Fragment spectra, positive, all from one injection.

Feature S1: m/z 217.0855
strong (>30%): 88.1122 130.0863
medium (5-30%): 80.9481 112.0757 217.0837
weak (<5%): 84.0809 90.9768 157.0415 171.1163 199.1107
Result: Small ions: 112.0757 C6H10NO+, 88.1122 C5H14N+. Retention time: 1.1 min.

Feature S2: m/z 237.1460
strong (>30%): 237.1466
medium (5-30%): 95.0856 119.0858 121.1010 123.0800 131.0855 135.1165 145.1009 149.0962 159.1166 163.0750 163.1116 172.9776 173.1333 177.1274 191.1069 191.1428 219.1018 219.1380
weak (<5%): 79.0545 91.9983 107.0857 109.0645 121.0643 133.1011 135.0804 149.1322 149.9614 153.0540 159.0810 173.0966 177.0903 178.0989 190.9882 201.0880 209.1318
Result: The ion is C12H22NaO3+. Another ion of the same compound would help confirm this. Retention time: 8.4 min.

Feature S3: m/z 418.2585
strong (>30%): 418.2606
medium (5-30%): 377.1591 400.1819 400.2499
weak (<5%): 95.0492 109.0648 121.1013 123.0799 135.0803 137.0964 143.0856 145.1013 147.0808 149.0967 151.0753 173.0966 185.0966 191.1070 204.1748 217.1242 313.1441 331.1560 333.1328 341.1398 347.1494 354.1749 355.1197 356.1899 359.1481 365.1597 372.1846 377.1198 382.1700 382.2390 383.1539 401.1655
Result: Fragment formulas: 400.2499 C24H34NO4+, 382.2390 C24H32NO3+, 204.1748 C14H22N+, 109.0648 C7H9O+. Best ion formula, uncertain: C24H36NO5+. Confidence 0.81. Retention time: 5.5 min.

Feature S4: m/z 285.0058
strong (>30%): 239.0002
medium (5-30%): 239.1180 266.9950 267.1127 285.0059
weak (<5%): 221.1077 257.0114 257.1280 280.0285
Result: Candidate ion formulas, none certain: C11H9O7S+ 0.69. Under C11H9O7S+: peaks explained: 266.9950 C11H7O6S+, 239.0002 C10H7O5S+. Precursor loses CH2O2 to 239.0002. Retention time: 4.5 min.

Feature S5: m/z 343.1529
strong (>30%): 343.1523
medium (5-30%): 171.1169 195.1170 197.0962 225.0918 279.1386 281.1534 297.1490 297.1844 325.1433
weak (<5%): 83.0493 119.0855 143.0858 157.1015 169.1012 181.1013 183.1171 197.1328 209.1325 215.1067 223.1117 223.1490 235.1486 237.1275 241.1231 251.1433 255.1377 265.1225 269.1540 294.1411 299.1629 307.1325 308.1584 310.1196 325.1804 326.1685
Result: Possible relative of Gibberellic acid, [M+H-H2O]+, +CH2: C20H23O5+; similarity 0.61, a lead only. Candidate ion formulas, none certain: C20H23O5+ 0.85. Under C20H23O5+: peaks explained: 325.1433 C20H21O4+, 297.1490 C19H21O3+, 281.1534 C19H21O2+, 171.1169 C13H15+. Precursor loses H2O to 325.1433, 2 H2O to 307.1325, CO2 to 299.1629, C6H10O4 to 197.0962. Retention time: 7.3 min.

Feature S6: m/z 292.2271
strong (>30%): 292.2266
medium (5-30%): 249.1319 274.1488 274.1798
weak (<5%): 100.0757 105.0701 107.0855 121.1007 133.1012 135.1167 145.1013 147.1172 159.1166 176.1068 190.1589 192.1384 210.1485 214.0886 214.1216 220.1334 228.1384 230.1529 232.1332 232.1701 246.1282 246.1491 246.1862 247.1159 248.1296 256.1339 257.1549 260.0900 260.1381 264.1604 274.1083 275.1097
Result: Peaks explained: 246.1862 C16H24NO+, 232.1701 C15H22NO+, 210.1485 C12H20NO2+, 192.1384 C12H18NO+, 190.1589 C13H20N+, 133.1012 C10H13+. Best ion formula, uncertain: C18H30NO2+. Retention time: 4.0 min.

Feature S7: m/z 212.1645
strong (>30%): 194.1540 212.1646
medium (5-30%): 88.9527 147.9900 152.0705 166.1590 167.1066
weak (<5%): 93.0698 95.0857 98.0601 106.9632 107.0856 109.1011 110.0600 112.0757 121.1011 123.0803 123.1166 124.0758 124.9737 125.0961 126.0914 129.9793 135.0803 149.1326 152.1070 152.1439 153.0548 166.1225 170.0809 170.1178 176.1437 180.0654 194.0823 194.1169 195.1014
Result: Main product ions: 194.1540 C12H20NO+, 167.1066 C10H15O2+. Likely formula C12H21NO2 ([M+H]+, ion C12H22NO2+). Confidence 0.81. Retention time: 3.5 min.

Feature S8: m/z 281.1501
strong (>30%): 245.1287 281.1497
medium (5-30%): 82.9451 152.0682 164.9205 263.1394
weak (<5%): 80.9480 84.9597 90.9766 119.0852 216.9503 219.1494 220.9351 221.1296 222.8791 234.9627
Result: The ion is C14H21N2O4+. This scan alone may not settle the call. Confidence 0.95. Retention time: 0.7 min.
Ranked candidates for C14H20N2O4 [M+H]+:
  NCCCC(NC(Cc1ccccc1)C(=O)O)C(=O)O, p=13%
  2,5-bis(propylamino)terephthalic acid, CCCNc1cc(C(=O)O)c(NCCC)cc1C(=O)O, p=7%
  something else, p=80%

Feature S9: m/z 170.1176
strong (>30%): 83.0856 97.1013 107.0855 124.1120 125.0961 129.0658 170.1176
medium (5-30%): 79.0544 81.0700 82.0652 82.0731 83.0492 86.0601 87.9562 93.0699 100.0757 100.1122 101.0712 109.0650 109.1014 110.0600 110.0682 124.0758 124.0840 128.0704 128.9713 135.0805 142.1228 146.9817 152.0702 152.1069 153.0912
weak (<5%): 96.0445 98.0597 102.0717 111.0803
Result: Fragments: 125.0961 C8H13O+, 124.1120 C8H14N+, 107.0855 C8H11+, 97.1013 C7H13+. The ion is C9H16NO2+. Confidence 1.00. Retention time: 4.1 min.
Ranked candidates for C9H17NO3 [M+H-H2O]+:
  9-amino-9-oxononanoic acid, NC(=O)CCCCCCCC(=O)O, p=10%
  something else, p=90%

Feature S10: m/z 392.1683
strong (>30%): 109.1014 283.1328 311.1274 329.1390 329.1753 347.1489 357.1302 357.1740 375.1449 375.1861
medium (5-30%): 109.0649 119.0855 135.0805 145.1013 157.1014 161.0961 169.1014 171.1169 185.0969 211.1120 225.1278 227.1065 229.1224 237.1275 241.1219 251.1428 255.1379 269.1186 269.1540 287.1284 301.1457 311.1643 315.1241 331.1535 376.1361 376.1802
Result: Precursor loses H2O + NH3 to 357.1302. Small ions: 171.1169 C13H15+, 169.1014 C13H13+, 157.1014 C12H13+, 145.1013 C11H13+, 135.0805 C9H11O+, 119.0855 C9H11+, 109.1014 C8H13+, 109.0649 C7H9O+. Retention time: 5.1 min.

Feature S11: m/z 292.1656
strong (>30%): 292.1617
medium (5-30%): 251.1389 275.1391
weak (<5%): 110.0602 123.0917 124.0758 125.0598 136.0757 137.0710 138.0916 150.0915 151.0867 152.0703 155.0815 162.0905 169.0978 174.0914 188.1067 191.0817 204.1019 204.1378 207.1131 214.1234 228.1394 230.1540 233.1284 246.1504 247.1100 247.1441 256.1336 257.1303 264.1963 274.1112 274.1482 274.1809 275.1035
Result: Candidate ion formulas, none certain: C15H22N3O3+ 0.85. Precursor loses NH3 to 275.1391, CH3NO to 247.1441. Small ions: 155.0815 C7H11N2O2+, 151.0867 C8H11N2O+, 150.0915 C9H12NO+, 138.0916 C8H12NO+, 136.0757 C8H10NO+, 124.0758 C7H10NO+, 123.0917 C7H11N2+, 110.0602 C6H8NO+. Retention time: 2.7 min.

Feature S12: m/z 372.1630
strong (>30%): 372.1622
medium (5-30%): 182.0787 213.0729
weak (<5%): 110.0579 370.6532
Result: Assigned ions: 213.0729 C8H14NaO5+, 182.0787 C7H13NNaO3+, 110.0579 C4H9NNaO+. Best ion formula, uncertain: C15H27NNaO8+. Confidence 0.85. Retention time: 1.8 min.

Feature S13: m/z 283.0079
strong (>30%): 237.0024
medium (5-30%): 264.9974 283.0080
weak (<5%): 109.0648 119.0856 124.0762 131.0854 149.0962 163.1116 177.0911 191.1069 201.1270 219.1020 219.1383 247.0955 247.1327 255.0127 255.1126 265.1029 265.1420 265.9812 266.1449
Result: Peaks explained: 264.9974 C11H10BrN2O+, 237.0024 C10H10BrN2+. Likely formula C11H11BrN2O2 ([M+H]+, ion C11H12BrN2O2+). Confidence 0.72. Retention time: 4.5 min.

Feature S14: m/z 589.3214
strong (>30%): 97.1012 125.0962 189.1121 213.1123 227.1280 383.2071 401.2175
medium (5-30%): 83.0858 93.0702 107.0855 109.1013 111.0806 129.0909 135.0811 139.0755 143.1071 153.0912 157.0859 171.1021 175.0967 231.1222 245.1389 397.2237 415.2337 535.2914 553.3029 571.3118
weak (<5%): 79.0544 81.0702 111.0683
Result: Peaks explained: 227.1280 C12H19O4+, 189.1121 C9H17O4+. Best ion formula, uncertain: C29H49O12+. Retention time: 9.5 min.

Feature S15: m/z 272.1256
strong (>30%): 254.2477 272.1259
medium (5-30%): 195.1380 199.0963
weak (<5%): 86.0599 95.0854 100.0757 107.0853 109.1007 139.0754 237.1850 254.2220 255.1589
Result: The ion is C14H19NNaO3+. Another ion of the same compound would help confirm this. Retention time: 9.2 min.

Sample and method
Source given for the study: environmental samples
MS platform: Q Exactive
Material: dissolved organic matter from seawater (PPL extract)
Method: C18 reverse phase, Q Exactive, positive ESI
Extract: solid phase extraction (PPL), methanol
Dataset: Lab ETNP 2017 and 2018
